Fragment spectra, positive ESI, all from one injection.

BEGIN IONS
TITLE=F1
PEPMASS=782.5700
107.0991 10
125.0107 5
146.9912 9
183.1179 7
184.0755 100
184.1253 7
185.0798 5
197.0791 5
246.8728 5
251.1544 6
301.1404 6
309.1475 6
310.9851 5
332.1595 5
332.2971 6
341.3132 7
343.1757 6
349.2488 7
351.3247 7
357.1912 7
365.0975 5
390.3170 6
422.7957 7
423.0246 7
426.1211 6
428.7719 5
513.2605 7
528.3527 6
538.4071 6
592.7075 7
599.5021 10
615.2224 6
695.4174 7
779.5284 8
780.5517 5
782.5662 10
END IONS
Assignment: Probably PC 36:4, C44H80NO8P, as [M+H]+. (p = 0.75). Eluted at 8.8 min.
Fragment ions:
- 183.1179 C14H15+
- 184.0755 C12H10NO+
- 301.1404 C11H26O7P+
- 349.2488 C18H38O4P+
- 351.3247 C23H43O2+
- 390.3170 C28H40N+
- 513.2605 C26H42O8P+
- 599.5021 C39H67O4+
- 782.5662 C44H81NO8P+ (precursor)

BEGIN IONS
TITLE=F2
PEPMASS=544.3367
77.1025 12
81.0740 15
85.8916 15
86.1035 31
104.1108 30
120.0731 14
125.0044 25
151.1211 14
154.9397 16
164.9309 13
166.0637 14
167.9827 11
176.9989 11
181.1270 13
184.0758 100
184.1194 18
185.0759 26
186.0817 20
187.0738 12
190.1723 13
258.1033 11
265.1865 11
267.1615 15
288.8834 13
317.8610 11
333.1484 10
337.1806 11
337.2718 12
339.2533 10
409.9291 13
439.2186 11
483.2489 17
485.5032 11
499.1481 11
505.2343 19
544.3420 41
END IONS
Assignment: Ion formula C28H51NO7P+; adduct and structure open. A better scan would help confirm this. Much of the strong signal is not assigned to this ion. Eluted at 6.6 min.

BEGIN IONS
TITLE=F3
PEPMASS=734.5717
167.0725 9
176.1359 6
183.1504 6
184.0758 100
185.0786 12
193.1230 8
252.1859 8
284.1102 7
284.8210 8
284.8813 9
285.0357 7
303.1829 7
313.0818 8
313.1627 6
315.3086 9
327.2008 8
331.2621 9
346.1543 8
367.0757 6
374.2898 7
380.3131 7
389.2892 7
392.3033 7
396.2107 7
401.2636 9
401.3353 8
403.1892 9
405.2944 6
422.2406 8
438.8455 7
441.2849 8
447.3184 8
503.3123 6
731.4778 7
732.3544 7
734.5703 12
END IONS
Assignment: A weak lead: PC 32:0, C40H80NO8P, [M+H]+. (p = 0.56). Eluted at 8.5 min.
Fragment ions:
- 184.0758 C12H10NO+
- 193.1230 C12H17O2+
- 331.2621 C22H35O2+
- 374.2898 C20H40NO5+
- 734.5703 C40H81NO8P+ (precursor)

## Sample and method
Organism or sample type: Mus musculus
Instrument: maXis
Study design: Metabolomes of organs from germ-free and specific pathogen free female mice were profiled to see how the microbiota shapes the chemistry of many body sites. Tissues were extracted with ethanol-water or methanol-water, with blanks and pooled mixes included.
Run details: extract: ethanol-water (9:1); health: healthy; method: extraction ethanol-water (9:1); C18 positive ESI; genotype: specific pathogen free; sex: female
Project: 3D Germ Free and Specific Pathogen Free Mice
Tags: mouse
Repository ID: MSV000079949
